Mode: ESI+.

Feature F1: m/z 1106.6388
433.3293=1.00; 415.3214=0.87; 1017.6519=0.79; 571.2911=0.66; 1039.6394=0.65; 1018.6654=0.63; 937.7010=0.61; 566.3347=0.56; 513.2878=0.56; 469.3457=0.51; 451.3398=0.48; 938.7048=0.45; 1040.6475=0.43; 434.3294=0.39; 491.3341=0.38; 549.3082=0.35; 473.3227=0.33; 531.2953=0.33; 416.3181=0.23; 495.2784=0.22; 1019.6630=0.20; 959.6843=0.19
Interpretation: Ion formula probably C56H100NO16S2+. This ion alone may not settle the call. It comes off at 4.4 min.
Fragment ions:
  433.3293 C27H45O4+
  937.7010 C54H97O12+
  959.6843 C53H99O12S+
  1017.6519 C54H97O15S+
  1018.6654 C54H100NO12S2+
  1019.6630 C54H99O15S+

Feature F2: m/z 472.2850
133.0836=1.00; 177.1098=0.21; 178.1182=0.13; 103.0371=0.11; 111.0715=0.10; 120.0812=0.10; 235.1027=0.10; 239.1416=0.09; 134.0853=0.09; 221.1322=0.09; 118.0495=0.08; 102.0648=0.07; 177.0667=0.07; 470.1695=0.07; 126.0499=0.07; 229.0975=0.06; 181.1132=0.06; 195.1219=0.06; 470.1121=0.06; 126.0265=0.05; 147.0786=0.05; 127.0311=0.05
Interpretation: Low-mass fragments fit 120.0812 C8H10N+, 118.0495 C4H8NO3+, 102.0648 C3H8N3O+. No formula scored well. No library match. It comes off at 3.7 min.

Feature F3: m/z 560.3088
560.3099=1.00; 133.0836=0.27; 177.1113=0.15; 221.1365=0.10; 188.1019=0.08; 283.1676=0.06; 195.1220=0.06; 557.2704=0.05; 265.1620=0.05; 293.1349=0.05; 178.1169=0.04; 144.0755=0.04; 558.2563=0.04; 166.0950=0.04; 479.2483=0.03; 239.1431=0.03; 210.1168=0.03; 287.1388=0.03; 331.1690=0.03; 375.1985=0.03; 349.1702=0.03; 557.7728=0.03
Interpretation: Ion formula probably C27H46NO11+. This ion alone may not settle the call. It comes off at 3.8 min.

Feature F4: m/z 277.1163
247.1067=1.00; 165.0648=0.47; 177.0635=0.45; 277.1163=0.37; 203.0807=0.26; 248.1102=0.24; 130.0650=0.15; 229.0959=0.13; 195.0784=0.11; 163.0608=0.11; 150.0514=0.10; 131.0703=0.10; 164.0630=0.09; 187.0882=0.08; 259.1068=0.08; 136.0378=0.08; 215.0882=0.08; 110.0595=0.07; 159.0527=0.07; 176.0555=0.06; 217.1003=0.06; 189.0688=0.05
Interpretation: Neutral losses: CH2O to 247.1067. Low-mass fragments fit 130.0650 C9H8N+. No formula scored well. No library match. It comes off at 3.9 min.

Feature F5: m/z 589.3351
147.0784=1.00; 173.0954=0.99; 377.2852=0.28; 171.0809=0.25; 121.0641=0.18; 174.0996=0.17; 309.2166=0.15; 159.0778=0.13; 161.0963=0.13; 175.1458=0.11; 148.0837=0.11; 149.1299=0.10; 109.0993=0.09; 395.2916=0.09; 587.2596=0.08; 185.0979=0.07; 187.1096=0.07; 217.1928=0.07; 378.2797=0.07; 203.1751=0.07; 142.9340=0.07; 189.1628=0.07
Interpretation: No formula scored well. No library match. It comes off at 5.2 min.

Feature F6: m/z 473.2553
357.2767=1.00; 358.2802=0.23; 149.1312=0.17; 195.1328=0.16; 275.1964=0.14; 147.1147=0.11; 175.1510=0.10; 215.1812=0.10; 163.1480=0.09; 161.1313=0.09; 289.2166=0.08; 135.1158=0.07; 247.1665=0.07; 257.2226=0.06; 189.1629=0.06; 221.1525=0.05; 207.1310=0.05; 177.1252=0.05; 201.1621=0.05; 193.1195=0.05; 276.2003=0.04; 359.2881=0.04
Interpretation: Composition C24H41O7S+; not identified further. Some main peaks are unassigned, so the spectrum may be mixed. It comes off at 5.1 min.

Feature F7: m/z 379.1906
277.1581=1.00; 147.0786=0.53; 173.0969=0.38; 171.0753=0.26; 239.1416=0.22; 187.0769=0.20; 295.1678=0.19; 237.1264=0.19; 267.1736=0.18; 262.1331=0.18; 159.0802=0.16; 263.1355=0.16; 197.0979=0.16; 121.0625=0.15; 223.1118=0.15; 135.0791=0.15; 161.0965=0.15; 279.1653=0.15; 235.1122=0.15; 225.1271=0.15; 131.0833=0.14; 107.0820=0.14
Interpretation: Ion C21H28FO5+, likely [M+H]+ of C21H27FO5; structure open. Class: Steroids and steroid derivatives. A better scan would help confirm this. It comes off at 4.4 min.
Fragment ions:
  135.0791 C9H11O+
  187.0769 C9H12FO3+
  197.0979 C11H14FO2+
  223.1118 C13H16FO2+
  235.1122 C14H16FO2+
  237.1264 C14H18FO2+
Candidates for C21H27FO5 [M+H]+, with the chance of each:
  CC1CC2C3CC=C4CC(=O)C=CC4(C)C3(F)C(O)CC2(C)C1(O)C(=O)O: 0.29
  CC1CC2C3CC(F)C4=CC(=O)C=CC4(C)C3C(O)CC2(C)C1(O)C(=O)O: 0.11
  CC12C=CC=CC1=CCC1C3CC(O)C(O)(C(=O)CO)C3(C)CC(O)C12F: 0.07
  CC1CC2C3CCC4=CC(=O)C=CC4C3(F)C(O)CC2(C)C1(O)C(=O)CO: 0.04
  CC1CC2C(CC(O)C3(F)C2CC=C2CC(=O)C=CC23C)C1(O)C(=O)CO: 0.03
  something else: 0.46

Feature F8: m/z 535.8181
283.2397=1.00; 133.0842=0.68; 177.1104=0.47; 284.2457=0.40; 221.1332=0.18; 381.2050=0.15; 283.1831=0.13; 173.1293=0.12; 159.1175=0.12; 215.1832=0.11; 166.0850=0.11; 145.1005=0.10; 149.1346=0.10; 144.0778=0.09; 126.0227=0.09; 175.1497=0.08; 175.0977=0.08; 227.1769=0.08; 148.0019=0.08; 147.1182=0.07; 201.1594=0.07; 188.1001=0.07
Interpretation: Low-mass fragments fit 159.1175 C12H15+. No formula scored well. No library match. It comes off at 3.8 min.

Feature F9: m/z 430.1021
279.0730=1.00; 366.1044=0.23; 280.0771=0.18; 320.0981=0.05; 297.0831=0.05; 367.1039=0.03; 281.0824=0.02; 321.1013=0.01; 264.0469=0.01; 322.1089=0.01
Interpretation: No formula scored well. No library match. It comes off at 4.1 min.

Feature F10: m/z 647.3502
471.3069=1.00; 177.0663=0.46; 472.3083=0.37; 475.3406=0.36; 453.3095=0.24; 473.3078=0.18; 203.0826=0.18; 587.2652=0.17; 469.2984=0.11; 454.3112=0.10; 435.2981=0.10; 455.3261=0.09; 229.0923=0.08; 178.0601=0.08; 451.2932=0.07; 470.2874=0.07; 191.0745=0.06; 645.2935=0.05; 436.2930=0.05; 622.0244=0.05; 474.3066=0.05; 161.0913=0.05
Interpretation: Ion formula probably C31H55N2O10S+. This ion alone may not settle the call. It comes off at 4.6 min.
Fragment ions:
  161.0913 C6H13N2O3+
  177.0663 C9H9N2O2+
  191.0745 C8H15O3S+
  229.0923 C7H17O8+
  470.2874 C28H40NO5+

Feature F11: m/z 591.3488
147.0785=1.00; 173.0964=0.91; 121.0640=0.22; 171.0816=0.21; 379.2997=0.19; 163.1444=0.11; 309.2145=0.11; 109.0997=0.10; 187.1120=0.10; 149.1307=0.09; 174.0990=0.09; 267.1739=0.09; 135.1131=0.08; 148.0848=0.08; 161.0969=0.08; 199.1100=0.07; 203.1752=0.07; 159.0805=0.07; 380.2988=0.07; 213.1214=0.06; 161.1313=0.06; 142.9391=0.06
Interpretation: Ion formula probably C33H51O9+. A better scan would help confirm this. It comes off at 5.2 min.
Fragment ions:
  109.0997 C8H13+
  121.0640 C8H9O+
  149.1307 C11H17+
  159.0805 C11H11O+
  161.0969 C11H13O+
  161.1313 C12H17+
  171.0816 C12H11O+
  173.0964 C12H13O+
  187.1120 C13H15O+
  199.1100 C14H15O+
  267.1739 C19H23O+
  379.2997 C27H39O+

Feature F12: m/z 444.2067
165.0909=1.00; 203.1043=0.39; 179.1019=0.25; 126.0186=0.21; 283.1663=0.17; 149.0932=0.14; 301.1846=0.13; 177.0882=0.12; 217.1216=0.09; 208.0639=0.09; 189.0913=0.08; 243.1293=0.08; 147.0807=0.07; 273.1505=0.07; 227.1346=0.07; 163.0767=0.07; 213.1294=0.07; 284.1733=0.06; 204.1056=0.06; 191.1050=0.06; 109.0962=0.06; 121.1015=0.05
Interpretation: Low-mass fragments fit 126.0186 C5H4NO3+, 121.1015 C9H13+. No formula scored well. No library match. It comes off at 4.1 min.

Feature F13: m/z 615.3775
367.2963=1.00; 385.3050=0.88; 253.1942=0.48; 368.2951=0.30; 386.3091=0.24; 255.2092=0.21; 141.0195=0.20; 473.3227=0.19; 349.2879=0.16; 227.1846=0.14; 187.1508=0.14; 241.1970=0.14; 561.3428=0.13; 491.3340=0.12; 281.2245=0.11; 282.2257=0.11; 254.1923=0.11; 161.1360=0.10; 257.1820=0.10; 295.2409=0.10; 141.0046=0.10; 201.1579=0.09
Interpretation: Ion formula probably C32H55O11+. Some main peaks are unassigned, so the spectrum may be mixed. It comes off at 4.5 min.

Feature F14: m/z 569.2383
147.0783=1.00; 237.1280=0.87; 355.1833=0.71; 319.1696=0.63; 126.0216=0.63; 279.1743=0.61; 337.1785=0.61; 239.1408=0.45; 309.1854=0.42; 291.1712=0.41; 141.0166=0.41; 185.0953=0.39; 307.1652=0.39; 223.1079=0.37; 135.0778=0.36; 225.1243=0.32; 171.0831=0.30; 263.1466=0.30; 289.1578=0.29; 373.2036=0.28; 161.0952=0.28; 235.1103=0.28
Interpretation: Ion C28H38FO11+, likely [M+H]+ of C28H37FO11; structure open. Class: Steroids and steroid derivatives. It comes off at 4.0 min.
Fragment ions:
  141.0166 C6H5O4+
  161.0952 C11H13O+
  239.1408 C17H19O+
  263.1466 C12H23O6+
  291.1712 C21H23O+
  319.1696 C19H24FO3+
  355.1833 C26H24F+
Candidates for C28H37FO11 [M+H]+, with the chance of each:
  CC1CC2C3CCC4=CC(=O)C=CC4(C)C3(F)C(O)CC2(C)C1(O)C(=O)COC1OC(C(=O)O)C(O)C(O)C1O: 0.40
  CC1CC2C3CCC4=CC(=O)C=CC4(C)C3(F)C(O)CC2(C)C1(O)C(=O)COC(=O)C1OC(O)C(O)C(O)C1O: 0.08
  CC1CC2C3CCC4=CC(=O)C=CC4(C)C3(F)C(O)CC2(C)C1(OC1OC(C(=O)O)C(O)C(O)C1O)C(=O)CO: 0.04
  something else: 0.48

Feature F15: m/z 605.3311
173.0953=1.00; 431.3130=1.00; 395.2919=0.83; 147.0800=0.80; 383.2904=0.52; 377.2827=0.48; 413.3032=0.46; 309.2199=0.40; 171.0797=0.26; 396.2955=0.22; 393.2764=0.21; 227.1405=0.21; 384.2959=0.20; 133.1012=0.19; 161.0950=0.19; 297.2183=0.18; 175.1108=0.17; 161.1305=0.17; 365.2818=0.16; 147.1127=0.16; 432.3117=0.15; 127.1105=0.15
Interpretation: Ion formula probably C33H49O10+. It comes off at 4.6 min.
Fragment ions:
  127.1105 C8H15O+
  133.1012 C10H13+
  147.0800 C10H11O+
  161.0950 C11H13O+
  171.0797 C12H11O+
  173.0953 C12H13O+
  175.1108 C12H15O+
  227.1405 C16H19O+
  297.2183 C21H29O+
  309.2199 C22H29O+
  365.2818 C26H37O+
  377.2827 C27H37O+
  383.2904 C26H39O2+
  393.2764 C27H37O2+
  395.2919 C27H39O2+
  413.3032 C27H41O3+
  431.3130 C27H43O4+

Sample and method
Source given for the study: animalia
MS platform: maXis
Preparation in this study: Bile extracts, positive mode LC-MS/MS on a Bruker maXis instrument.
Material: bile
Method: positive mode LC-MS/MS, maXis
Dataset: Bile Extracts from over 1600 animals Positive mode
